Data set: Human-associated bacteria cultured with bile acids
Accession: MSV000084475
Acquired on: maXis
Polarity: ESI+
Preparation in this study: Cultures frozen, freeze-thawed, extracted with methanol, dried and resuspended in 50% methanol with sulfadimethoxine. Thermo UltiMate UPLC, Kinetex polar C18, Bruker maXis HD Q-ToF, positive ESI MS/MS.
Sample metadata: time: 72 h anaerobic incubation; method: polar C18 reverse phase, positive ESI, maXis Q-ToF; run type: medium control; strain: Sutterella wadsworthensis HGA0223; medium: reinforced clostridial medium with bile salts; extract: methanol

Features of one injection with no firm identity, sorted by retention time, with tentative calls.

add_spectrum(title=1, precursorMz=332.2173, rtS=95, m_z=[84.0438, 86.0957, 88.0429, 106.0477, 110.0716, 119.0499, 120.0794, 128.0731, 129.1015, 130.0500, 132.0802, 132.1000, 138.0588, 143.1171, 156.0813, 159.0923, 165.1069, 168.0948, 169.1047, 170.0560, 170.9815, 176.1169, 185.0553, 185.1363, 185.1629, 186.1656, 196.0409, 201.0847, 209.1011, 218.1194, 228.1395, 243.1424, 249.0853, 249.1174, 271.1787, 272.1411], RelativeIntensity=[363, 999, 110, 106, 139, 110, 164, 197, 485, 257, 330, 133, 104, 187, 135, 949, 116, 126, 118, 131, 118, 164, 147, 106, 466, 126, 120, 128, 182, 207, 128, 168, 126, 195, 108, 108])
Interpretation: Best ion formula, uncertain: C15H30N3O5+.

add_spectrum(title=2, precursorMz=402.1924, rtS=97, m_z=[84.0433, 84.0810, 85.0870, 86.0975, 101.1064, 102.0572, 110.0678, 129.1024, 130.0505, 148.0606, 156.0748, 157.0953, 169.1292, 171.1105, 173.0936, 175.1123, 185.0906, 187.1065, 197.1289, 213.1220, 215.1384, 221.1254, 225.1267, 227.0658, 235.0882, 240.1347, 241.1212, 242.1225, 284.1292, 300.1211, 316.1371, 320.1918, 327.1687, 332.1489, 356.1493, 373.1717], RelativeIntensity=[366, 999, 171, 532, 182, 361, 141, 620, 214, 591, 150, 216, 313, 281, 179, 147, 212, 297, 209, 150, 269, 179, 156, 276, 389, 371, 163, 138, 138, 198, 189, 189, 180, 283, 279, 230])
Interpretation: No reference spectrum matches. No formula scored well. Precursor loses C2H6O to 356.1493. Fragments with one fitting formula: 129.1024 C6H13N2O+, 101.1064 C5H13N2+, 84.0810 C5H10N+, 84.0433 C4H6NO+. Commonly read as 84.0810 (lysine or pipecolate immonium), 84.0433 (glutamate or glutamine fragment), though other structures fit.

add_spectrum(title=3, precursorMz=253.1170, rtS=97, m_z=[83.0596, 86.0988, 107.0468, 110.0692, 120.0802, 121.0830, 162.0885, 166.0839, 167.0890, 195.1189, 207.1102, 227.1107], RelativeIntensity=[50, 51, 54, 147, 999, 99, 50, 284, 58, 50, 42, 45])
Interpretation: Tentatively Ser-phe, NC(CO)C(=O)NC(Cc1ccccc1)C(=O)O or a related isomer (C12H16N2O4, [M+H]+). Likely class: Carboxylic acids and derivatives. (p = 0.63).
Chance of each structure for C12H16N2O4 [M+H]+: 63% Ser-phe, NC(CO)C(=O)NC(Cc1ccccc1)C(=O)O; 37% other
Peak assignments: 83.0596 C4H7N2+; 120.0802 C8H10N+

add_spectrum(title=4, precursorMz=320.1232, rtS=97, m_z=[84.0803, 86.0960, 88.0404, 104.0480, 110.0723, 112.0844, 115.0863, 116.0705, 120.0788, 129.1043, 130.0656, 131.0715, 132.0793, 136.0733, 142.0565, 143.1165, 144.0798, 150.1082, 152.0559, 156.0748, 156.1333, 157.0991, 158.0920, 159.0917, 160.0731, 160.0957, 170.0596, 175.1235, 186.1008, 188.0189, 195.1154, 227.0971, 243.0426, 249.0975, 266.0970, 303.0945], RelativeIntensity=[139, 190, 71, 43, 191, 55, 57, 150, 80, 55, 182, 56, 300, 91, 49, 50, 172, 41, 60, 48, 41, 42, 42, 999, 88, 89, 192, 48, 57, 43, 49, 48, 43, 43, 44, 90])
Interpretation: C15H18N3O5+; most likely C15H17N3O5 as [M+H]+. No structure assigned. Likely class: Carboxylic acids and derivatives. (p = 0.74).
Chance of each structure for C15H17N3O5 [M+H]+: 39% Tryptophyl-Aspartate, NC(Cc1c[nH]c2ccccc12)C(=O)NC(CC(=O)O)C(=O)O; 4% aspartyltryptophan, NC(CC(=O)O)C(=O)NC(Cc1c[nH]c2ccccc12)C(=O)O; 57% other
Peak assignments: 84.0803 C5H10N+; 86.0960 C5H12N+; 115.0863 C5H11N2O+; 116.0705 C5H10NO2+; 130.0656 C9H8N+; 144.0798 C10H10N+; 158.0920 C6H12N3O2+; 159.0917 C10H11N2+; 170.0596 C11H8NO+; 175.1235 C11H15N2+

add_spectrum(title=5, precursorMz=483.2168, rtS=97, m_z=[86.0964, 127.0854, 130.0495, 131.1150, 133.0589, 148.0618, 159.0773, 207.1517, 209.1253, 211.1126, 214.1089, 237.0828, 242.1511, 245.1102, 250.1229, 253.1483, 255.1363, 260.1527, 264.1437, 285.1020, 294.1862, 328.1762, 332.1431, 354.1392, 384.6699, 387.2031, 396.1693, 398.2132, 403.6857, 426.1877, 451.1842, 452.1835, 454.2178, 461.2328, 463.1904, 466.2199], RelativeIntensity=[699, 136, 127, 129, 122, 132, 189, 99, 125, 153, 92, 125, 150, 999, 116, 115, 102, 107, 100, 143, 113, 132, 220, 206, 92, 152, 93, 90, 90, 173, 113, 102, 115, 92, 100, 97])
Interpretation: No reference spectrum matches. No formula scored well. Fragments with one fitting formula: 130.0495 C5H8NO3+, 86.0964 C5H12N+. Commonly read as 86.0964 (leucine or isoleucine immonium), though other structures fit.

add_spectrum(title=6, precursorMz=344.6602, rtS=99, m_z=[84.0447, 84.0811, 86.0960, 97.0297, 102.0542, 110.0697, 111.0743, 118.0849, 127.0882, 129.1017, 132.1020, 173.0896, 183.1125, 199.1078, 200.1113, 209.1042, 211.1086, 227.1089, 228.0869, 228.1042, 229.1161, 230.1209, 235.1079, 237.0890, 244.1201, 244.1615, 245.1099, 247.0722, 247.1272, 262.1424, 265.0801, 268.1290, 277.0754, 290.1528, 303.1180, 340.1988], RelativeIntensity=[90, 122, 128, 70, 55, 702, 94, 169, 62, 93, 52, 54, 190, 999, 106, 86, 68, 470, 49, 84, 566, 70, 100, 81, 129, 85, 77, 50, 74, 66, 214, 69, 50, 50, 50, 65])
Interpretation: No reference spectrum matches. No formula scored well. Fragments with one fitting formula: 132.1020 C6H14NO2+, 118.0849 C5H12NO2+, 102.0542 C4H8NO2+, 86.0960 C5H12N+, 84.0811 C5H10N+, 84.0447 C4H6NO+.

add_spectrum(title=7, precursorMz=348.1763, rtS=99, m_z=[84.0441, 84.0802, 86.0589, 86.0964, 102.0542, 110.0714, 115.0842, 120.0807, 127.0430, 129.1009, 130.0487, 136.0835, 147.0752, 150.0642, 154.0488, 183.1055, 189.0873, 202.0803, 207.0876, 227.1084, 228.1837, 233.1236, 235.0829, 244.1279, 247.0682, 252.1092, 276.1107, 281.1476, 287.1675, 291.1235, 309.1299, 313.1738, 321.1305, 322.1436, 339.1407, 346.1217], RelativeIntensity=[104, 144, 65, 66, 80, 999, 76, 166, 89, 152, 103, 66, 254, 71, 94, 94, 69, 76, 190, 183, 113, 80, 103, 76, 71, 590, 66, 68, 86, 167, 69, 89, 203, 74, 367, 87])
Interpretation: Best ion formula, uncertain: C14H26N3O7+. This scan alone may not settle the call. (p = 0.71).
Peak assignments: 84.0441 C4H6NO+; 84.0802 C5H10N+; 86.0589 C4H8NO+; 86.0964 C5H12N+; 102.0542 C4H8NO2+; 110.0714 C5H8N3+; 120.0807 C8H10N+; 129.1009 C6H13N2O+; 130.0487 C5H8NO3+; 147.0752 C5H11N2O3+; 154.0488 C7H8NO3+; 189.0873 C7H13N2O4+; 207.0876 C11H13NO3+•; 235.0829 C12H13NO4+•; 244.1279 C10H18N3O4+; 252.1092 C12H16N2O4+•

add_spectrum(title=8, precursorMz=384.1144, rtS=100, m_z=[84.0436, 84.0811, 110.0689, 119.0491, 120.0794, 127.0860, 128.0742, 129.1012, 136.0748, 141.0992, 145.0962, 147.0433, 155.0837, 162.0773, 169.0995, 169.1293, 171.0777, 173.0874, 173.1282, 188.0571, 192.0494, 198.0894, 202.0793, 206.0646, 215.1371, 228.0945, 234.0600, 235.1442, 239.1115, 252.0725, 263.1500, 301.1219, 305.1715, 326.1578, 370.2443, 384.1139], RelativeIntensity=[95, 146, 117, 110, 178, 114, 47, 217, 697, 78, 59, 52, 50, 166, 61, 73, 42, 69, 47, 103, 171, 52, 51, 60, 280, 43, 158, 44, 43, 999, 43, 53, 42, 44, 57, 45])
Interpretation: Likely S-N6-succinyladenosine, O=C(O)CC(Nc1ncnc2c1ncn2C1OC(CO)C(O)C1O)C(=O)O (C14H17N5O8, [M+H]+). (p = 0.76).
Chance of each structure for C14H17N5O8 [M+H]+: 76% S-N6-succinyladenosine, O=C(O)CC(Nc1ncnc2c1ncn2C1OC(CO)C(O)C1O)C(=O)O; 24% other
Peak assignments: 84.0436 C4H6NO+; 84.0811 C5H10N+; 119.0491 C8H7O+; 127.0860 C6H11N2O+; 129.1012 C6H13N2O+; 136.0748 C8H10NO+; 145.0962 C6H13N2O2+; 147.0433 C9H7O2+; 162.0773 C7H8N5+; 192.0494 C6H10NO6+; 206.0646 C7H12NO6+; 234.0600 C8H12NO7+; 252.0725 C9H10N5O4+ (*n1cnc2c(NC(CC(=O)O)C(=O)O)ncnc21); 384.1139 C14H18N5O8+ precursor

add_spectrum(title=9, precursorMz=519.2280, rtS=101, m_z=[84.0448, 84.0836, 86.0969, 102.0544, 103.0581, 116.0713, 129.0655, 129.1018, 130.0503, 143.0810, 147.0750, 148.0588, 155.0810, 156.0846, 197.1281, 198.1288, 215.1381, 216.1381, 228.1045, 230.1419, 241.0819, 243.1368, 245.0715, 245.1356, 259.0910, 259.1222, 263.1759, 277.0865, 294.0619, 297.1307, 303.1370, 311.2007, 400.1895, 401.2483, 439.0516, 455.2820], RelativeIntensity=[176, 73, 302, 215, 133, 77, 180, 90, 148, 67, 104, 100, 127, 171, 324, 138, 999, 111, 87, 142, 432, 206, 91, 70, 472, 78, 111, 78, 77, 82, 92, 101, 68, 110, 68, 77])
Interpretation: C21H35N4O11+; most likely C21H34N4O11 as [M+H]+. No structure assigned. Likely class: Polypeptides. (p = 0.90).
Chance of each structure for C21H34N4O11 [M+H]+: 9% CC(C)CC(NC(=O)C(N)CCC(=O)O)C(=O)NC(CCC(=O)O)C(=O)NC(CCC(=O)O)C(=O)O (in silico); 4% CCC(C)C(NC(=O)C(N)CCC(=O)O)C(=O)NC(CCC(=O)O)C(=O)NC(CCC(=O)O)C(=O)O (in silico); 87% other
Peak assignments: 84.0448 C4H6NO+; 86.0969 C5H12N+; 102.0544 C4H8NO2+; 129.0655 C5H9N2O2+; 129.1018 C6H13N2O+; 130.0503 C5H8NO3+; 143.0810 C6H11N2O2+; 147.0750 C5H11N2O3+; 155.0810 C7H11N2O2+; 197.1281 C10H17N2O2+; 215.1381 C10H19N2O3+; 216.1381 C14H18NO+; 230.1419 C14H18N2O+•; 241.0819 C10H13N2O5+; 243.1368 C16H19O2+; 259.0910 C10H15N2O6+; 259.1222 C18H15N2+; 263.1759 C15H23N2O2+; 400.1895 C14H30N3O10+

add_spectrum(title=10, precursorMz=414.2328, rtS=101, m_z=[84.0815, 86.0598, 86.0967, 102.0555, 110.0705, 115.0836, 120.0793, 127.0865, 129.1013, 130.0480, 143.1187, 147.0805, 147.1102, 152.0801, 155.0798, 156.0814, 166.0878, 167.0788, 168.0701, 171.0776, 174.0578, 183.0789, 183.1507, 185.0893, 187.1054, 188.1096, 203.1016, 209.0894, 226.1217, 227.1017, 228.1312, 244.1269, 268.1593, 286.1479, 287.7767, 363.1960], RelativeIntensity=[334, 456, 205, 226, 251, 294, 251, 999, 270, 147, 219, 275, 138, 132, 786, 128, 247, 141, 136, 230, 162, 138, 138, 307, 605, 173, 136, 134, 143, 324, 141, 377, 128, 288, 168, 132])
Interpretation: Best ion formula, uncertain: C18H32N5O6+. This scan alone may not settle the call. (p = 0.79).
Peak assignments: 84.0815 C5H10N+; 86.0598 C4H8NO+; 86.0967 C5H12N+; 102.0555 C4H8NO2+; 110.0705 C5H8N3+; 127.0865 C6H11N2O+; 129.1013 C6H13N2O+; 147.0805 C10H11O+; 155.0798 C5H9N5O+•; 171.0776 C10H9N3+•; 185.0893 C6H11N5O2+•; 203.1016 C8H15N2O4+; 226.1217 C15H16NO+; 227.1017 C10H15N2O4+; 268.1593 C8H22N5O5+

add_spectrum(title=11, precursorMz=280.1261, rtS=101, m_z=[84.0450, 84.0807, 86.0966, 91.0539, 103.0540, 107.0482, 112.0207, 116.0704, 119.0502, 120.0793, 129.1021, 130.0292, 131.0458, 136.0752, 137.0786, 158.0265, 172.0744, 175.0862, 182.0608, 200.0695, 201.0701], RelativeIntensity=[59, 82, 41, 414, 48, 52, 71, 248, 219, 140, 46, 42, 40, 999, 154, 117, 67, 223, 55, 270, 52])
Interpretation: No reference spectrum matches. No formula scored well. Fragments with one fitting formula: 116.0704 C5H10NO2+, 91.0539 C7H7+, 84.0807 C5H10N+, 84.0450 C4H6NO+. Commonly read as 91.0539 (benzyl or tropylium), though other structures fit.

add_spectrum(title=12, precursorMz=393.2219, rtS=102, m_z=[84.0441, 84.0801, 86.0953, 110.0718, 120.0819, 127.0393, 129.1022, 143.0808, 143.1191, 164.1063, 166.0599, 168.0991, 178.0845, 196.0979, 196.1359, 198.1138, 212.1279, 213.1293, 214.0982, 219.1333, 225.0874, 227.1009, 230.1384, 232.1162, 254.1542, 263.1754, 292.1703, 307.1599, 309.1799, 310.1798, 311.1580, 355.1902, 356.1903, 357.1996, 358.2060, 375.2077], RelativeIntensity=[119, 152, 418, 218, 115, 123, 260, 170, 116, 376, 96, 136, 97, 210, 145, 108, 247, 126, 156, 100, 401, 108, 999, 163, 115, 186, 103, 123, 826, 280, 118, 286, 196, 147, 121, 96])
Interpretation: Best ion formula, uncertain: C17H33N2O8+. This scan alone may not settle the call. (p = 0.76).
Peak assignments: 84.0441 C4H6NO+; 84.0801 C5H10N+; 86.0953 C5H12N+; 127.0393 C6H7O3+; 129.1022 C6H13N2O+; 143.0808 C6H11N2O2+; 164.1063 C10H14NO+; 196.0979 C13H12N2+•; 198.1138 C13H14N2+•; 212.1279 C11H18NO3+; 214.0982 C14H14O2+•; 219.1333 C9H19N2O4+; 230.1384 C11H20NO4+; 232.1162 C10H18NO5+; 263.1754 C15H23N2O2+; 309.1799 C16H25N2O4+; 311.1580 C15H23N2O5+; 357.1996 C17H29N2O6+

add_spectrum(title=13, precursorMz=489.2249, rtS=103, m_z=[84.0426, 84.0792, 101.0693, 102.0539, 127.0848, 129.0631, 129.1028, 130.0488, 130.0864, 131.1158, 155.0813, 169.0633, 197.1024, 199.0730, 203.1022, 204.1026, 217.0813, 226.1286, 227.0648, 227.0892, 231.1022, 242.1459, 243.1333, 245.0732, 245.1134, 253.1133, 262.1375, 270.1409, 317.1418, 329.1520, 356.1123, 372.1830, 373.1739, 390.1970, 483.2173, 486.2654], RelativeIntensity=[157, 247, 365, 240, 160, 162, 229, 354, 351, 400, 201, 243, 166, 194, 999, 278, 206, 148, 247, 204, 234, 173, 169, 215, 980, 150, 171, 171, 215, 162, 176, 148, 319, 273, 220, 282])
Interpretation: Possibly a dimer of the ion at 245.1134. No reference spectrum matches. No formula scored well. Fragments with one fitting formula: 130.0864 C6H12NO2+, 130.0488 C5H8NO3+, 129.1028 C6H13N2O+, 102.0539 C4H8NO2+.

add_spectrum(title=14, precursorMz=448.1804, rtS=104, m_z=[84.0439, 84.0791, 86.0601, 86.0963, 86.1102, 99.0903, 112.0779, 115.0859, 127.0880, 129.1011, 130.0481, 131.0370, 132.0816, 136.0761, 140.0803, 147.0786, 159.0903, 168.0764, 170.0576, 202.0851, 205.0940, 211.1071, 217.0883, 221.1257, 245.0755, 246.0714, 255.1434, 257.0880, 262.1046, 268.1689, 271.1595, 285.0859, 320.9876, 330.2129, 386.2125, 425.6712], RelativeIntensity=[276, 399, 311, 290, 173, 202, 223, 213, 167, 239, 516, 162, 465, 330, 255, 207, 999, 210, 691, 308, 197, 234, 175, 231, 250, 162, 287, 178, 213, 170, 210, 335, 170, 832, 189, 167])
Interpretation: Best ion formula, uncertain: C20H26N5O7+. This scan alone may not settle the call. (p = 0.69).
Chance of each structure for C20H25N5O7 [M+H]+: 13% NC(=O)CCC(NC(=O)C(CC(=O)O)NC(=O)C(N)Cc1c[nH]c2ccccc12)C(=O)O; 4% NC(=O)CC(NC(=O)C(CCC(=O)O)NC(=O)C(N)Cc1c[nH]c2ccccc12)C(=O)O; 3% NC(=O)CCC(NC(=O)C(Cc1c[nH]c2ccccc12)NC(=O)C(N)CC(=O)O)C(=O)O; 80% other
Peak assignments: 84.0439 C4H6NO+; 86.0601 C4H8NO+; 86.0963 C5H12N+; 115.0859 C5H11N2O+; 129.1011 C6H13N2O+; 131.0370 C8H5NO+•; 136.0761 C8H10NO+; 147.0786 C8H9N3+•; 159.0903 C10H11N2+; 168.0764 C7H10N3O2+; 202.0851 C12H12NO2+; 211.1071 C10H15N2O3+; 217.0883 C16H11N+•; 245.0755 C9H13N2O6+; 246.0714 C8H12N3O6+; 257.0880 C9H13N4O5+; 268.1689 C18H22NO+; 285.0859 C15H13N2O4+

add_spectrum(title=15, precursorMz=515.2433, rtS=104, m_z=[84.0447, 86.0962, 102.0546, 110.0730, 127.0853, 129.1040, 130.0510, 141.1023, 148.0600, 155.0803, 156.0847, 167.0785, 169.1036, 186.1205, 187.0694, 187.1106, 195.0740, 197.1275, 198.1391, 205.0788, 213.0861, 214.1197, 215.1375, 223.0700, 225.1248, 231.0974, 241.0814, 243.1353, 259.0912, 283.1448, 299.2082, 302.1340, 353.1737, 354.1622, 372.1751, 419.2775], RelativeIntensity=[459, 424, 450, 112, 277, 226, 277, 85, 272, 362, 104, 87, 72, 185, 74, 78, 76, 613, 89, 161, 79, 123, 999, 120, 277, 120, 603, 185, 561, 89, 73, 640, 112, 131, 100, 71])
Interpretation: Best ion formula, uncertain: C21H35N6O9+. (p = 0.53).
Peak assignments: 84.0447 C4H6NO+; 86.0962 C5H12N+; 102.0546 C4H8NO2+; 141.1023 C7H13N2O+; 148.0600 C5H10NO4+; 155.0803 C7H11N2O2+; 187.1106 C13H15O+; 197.1275 C10H17N2O2+; 213.0861 C9H13N2O4+; 215.1375 C10H19N2O3+; 223.0700 C10H11N2O4+; 225.1248 C14H15N3+•; 243.1353 C12H15N6+; 259.0912 C10H15N2O6+; 283.1448 C17H19N2O2+; 302.1340 C12H20N3O6+; 353.1737 C20H23N3O3+•; 372.1751 C16H26N3O7+

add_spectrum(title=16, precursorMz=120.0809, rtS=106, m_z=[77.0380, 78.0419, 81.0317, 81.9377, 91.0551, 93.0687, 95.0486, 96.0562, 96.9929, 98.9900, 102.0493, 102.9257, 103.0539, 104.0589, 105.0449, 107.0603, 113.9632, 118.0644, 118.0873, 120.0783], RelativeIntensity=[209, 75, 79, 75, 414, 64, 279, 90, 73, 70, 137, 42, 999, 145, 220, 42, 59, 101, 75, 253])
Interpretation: Composition C8H10N+; not identified further. This scan alone may not settle the call.
